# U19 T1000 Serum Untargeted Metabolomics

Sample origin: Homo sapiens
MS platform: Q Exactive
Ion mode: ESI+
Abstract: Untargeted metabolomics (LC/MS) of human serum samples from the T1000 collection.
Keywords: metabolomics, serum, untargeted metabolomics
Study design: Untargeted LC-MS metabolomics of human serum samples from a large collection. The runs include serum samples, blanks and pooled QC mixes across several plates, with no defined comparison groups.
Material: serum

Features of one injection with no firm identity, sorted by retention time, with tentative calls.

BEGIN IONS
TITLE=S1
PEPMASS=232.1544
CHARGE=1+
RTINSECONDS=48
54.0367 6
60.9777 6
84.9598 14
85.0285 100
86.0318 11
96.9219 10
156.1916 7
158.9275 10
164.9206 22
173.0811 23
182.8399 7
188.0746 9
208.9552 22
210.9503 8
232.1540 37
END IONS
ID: Neutral losses: C3H9N to 173.0811. The ion is C11H22NO4+. Likely class: Fatty Acyls. This scan alone may not settle the call. Estimated probability 0.98.

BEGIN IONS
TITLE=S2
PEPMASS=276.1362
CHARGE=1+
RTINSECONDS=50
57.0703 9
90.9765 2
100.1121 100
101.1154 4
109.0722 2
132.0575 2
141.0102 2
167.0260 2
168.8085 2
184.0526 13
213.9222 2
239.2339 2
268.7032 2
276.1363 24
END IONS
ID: Fragments with one fitting formula: 100.1121 C6H14N+, 57.0703 C4H9+. Formula candidates: C12H23NO4P+, score 0.50.

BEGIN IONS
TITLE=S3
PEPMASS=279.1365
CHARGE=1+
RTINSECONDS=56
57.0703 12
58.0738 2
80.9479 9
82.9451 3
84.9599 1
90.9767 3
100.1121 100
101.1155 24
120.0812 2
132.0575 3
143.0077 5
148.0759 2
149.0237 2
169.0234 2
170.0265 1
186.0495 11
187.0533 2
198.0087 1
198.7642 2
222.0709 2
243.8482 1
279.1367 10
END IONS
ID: Fragments with one fitting formula: 100.1121 C6H14N+, 57.0703 C4H9+.

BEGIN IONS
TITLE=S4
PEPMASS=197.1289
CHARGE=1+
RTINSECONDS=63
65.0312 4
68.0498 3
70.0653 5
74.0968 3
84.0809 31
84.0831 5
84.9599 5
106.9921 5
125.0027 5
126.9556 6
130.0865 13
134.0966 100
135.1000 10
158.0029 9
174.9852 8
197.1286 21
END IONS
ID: [M+H]+ of C10H16N2O2, probably alpha-Amino-1H-pyrrole-1-hexanoic acid, NC(CCCCn1cccc1)C(=O)O. Likely class: Carboxylic acids and derivatives. Estimated probability 0.72.
Structure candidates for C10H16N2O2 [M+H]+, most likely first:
- alpha-Amino-1H-pyrrole-1-hexanoic acid, NC(CCCCn1cccc1)C(=O)O: 72%
- not listed: 28%

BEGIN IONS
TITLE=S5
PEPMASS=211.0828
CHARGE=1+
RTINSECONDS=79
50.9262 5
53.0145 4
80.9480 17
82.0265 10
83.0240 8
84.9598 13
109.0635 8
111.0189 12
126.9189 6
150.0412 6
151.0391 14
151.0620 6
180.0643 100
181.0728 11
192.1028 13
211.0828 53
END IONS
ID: Neutral losses: CH2O to 181.0728. Ion formula probably C8H11N4O3+. Estimated probability 0.71.

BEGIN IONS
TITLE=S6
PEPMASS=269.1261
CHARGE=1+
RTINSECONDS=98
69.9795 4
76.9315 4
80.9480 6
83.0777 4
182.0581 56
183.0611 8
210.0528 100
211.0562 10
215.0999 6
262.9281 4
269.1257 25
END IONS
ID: Neutral losses: C3H9N to 210.0528. Ion C14H18N2NaO2+, likely [M+Na]+ of C14H18N2O2; structure open. This scan alone may not settle the call. Estimated probability 0.73.

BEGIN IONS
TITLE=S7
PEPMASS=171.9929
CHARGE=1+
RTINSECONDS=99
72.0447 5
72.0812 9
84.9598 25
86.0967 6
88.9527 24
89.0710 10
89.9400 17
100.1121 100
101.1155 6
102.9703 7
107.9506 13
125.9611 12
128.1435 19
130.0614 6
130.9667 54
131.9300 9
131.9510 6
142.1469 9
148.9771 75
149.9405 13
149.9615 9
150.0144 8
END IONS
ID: Reads as inorganic or metal-containing ion. Estimated probability 0.80.

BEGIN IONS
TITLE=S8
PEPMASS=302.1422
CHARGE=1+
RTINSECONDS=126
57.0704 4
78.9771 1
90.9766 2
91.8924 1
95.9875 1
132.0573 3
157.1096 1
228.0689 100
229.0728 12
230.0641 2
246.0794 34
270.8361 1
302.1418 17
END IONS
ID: Neutral losses: C4H8 to 246.0794. Likely Sulfonterol, CC(C)(C)NCC(O)c1ccc(O)c(CS(C)(=O)=O)c1 or a close isomer (C14H23NO4S, [M+H]+). Estimated probability 0.72.
Structure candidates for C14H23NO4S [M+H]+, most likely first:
- Sulfonterol, CC(C)(C)NCC(O)c1ccc(O)c(CS(C)(=O)=O)c1: 48%
- CC(NC(C)(C)C)C(O)c1ccc(O)c(S(C)(=O)=O)c1 (in silico): 6%
- not listed: 46%

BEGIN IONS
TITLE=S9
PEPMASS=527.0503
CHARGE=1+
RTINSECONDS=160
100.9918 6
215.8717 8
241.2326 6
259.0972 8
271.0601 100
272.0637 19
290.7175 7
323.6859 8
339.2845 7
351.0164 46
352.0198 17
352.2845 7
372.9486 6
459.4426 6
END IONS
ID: Tentatively O=C(O)C1OC(Oc2cc(O)c3c(=O)cc(-c4ccc(OS(=O)(=O)O)cc4)oc3c2)C(O)C(O)C1O or a related isomer (C21H18O14S, [M+H]+). Estimated probability 0.51.
Structure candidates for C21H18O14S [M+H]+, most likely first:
- O=C(O)C1OC(Oc2cc(O)c3c(=O)cc(-c4ccc(OS(=O)(=O)O)cc4)oc3c2)C(O)C(O)C1O: 35%
- O=C(O)C1OC(Oc2cc(O)c3c(=O)c(-c4ccc(OS(=O)(=O)O)cc4)coc3c2)C(O)C(O)C1O: 9%
- O=C(O)C1OC(Oc2ccc(-c3coc4cc(OS(=O)(=O)O)cc(O)c4c3=O)cc2)C(O)C(O)C1O: 5%
- not listed: 51%

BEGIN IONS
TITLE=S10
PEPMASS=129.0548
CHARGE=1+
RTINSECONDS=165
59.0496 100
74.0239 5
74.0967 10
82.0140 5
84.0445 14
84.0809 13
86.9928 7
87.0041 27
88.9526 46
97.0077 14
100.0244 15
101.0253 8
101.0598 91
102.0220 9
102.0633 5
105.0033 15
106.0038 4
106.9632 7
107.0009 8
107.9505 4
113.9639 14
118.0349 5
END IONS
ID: Neutral losses: CO to 101.0598. Fragments with one fitting formula: 101.0598 C5H9O2+, 84.0445 C4H6NO+, 74.0239 C2H4NO2+, 59.0496 C3H7O+.

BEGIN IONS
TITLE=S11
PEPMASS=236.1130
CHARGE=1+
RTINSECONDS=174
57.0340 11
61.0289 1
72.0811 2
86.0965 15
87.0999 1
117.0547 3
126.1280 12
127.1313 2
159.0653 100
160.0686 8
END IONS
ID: [M+NH4]+ of C9H14O6, probably triacetin, CC(=O)OCC(COC(C)=O)OC(C)=O. Estimated probability 0.82.
Structure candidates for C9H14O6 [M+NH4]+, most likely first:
- triacetin, CC(=O)OCC(COC(C)=O)OC(C)=O: 82%
- not listed: 18%

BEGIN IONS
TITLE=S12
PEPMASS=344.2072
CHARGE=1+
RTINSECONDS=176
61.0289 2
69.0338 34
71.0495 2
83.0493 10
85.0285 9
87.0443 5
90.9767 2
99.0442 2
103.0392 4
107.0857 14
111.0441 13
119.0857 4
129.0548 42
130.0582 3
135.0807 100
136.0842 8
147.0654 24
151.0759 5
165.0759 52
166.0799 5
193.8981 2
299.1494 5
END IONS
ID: Ion formula probably C17H30NO6+. Estimated probability 0.64.

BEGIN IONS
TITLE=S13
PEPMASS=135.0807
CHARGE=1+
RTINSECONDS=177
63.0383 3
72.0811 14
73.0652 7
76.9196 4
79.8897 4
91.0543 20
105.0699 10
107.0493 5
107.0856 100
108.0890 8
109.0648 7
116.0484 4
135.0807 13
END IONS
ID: Neutral losses: CO to 107.0856, CH2O to 105.0699. Ion C9H11O+, likely [M+H]+ of C9H10O; structure open. Likely class: Benzene and substituted derivatives. Estimated probability 0.86.
Structure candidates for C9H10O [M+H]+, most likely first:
- 3,4-Dimethylbenzaldehyde, Cc1ccc(C=O)cc1C: 15%
- 2,4-Dimethylbenzaldehyde, Cc1ccc(C=O)c(C)c1: 7%
- 3,5-Dimethylbenzaldehyde, Cc1cc(C)cc(C=O)c1: 4%
- not listed: 74%

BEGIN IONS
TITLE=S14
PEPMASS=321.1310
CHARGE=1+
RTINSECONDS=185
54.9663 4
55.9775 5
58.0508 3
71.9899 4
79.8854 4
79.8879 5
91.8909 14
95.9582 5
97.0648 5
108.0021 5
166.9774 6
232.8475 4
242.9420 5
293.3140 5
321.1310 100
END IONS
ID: The ion is C15H22NaO6+. This ion alone may not settle the call.

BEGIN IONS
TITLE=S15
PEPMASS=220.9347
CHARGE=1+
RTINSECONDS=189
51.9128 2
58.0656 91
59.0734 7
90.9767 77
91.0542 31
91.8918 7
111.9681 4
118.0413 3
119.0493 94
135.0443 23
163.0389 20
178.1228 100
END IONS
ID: No confident match or formula.

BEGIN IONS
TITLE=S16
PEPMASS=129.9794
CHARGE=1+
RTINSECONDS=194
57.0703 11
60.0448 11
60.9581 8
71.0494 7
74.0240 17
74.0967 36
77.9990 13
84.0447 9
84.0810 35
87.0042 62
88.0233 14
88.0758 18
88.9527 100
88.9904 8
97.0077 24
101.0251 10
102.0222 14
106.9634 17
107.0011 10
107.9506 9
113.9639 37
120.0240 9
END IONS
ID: Unassigned.

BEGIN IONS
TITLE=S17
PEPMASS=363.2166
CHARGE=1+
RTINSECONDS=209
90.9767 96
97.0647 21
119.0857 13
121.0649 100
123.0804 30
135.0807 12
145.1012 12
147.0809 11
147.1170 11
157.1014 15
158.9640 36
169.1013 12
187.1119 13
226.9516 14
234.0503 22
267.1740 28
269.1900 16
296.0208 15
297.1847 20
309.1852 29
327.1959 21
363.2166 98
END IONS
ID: Neutral losses: 2 H2O to 327.1959, 3 H2O to 309.1852. Tentatively Hydrocortisone, CC12CCC(=O)C=C1CCC1C2C(O)CC2(C)C1CCC2(O)C(=O)CO (C21H30O5, [M+H]+). Likely class: Steroids and steroid derivatives. Estimated probability 0.61.
Structure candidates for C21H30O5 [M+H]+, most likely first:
- Hydrocortisone, CC12CCC(=O)C=C1CCC1C2C(O)CC2(C)C1CCC2(O)C(=O)CO: 61%
- CC12CCC(=O)C=C1CCC1(O)C2CCC2(C)C1CCC2(O)C(=O)CO: 5%
- 18-hydroxycorticosterone, CC12CCC(=O)C=C1CCC1C2C(O)CC2(CO)C(C(=O)CO)CCC12: 5%
- CC12CCC(=O)C=C1CCC1C2C(O)CC2(C)C1CCC21OC1(O)CO: 3%
- CC12CCC(=O)C=C1CCC1C3CCC(O)(C(=O)CO)C3(C)CCC12O: 3%
- not listed: 23%

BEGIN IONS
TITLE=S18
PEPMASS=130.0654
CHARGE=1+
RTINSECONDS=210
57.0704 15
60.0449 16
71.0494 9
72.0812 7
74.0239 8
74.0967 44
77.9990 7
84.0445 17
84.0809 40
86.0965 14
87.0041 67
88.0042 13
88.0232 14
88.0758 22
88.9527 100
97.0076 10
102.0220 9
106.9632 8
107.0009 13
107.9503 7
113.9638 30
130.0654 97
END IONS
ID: Ion formula probably C9H8N+. The call may need more than this one scan. Much of the strong signal is not assigned to this ion.

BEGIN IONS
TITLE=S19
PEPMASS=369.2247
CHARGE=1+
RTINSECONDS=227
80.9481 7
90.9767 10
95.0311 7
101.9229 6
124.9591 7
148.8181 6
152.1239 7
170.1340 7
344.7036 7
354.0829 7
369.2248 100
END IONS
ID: The ion is C18H34NaO6+. This ion alone may not settle the call.

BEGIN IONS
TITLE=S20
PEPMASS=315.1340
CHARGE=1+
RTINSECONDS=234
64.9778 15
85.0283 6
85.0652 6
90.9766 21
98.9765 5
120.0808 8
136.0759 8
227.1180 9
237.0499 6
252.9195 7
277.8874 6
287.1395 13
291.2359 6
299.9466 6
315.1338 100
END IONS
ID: Neutral losses: CO to 287.1395. The ion is C17H19N2O4+. This scan alone may not settle the call.

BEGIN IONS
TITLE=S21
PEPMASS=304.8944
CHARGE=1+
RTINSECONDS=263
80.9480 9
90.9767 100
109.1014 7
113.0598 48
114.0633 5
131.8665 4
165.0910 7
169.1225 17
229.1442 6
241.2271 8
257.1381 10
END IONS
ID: Reads as inorganic or metal-containing ion. Estimated probability 0.80.

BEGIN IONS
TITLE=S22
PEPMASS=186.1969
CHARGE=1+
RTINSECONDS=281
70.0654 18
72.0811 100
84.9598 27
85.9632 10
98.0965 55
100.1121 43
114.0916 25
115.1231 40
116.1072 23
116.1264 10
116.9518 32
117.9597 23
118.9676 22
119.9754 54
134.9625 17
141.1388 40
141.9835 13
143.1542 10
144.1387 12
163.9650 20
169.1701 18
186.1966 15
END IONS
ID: Neutral losses: NH3 to 169.1701, C2H7N to 141.1388. Ion C10H24N3+, likely [M+H]+ of C10H23N3; structure open. Estimated probability 0.81.
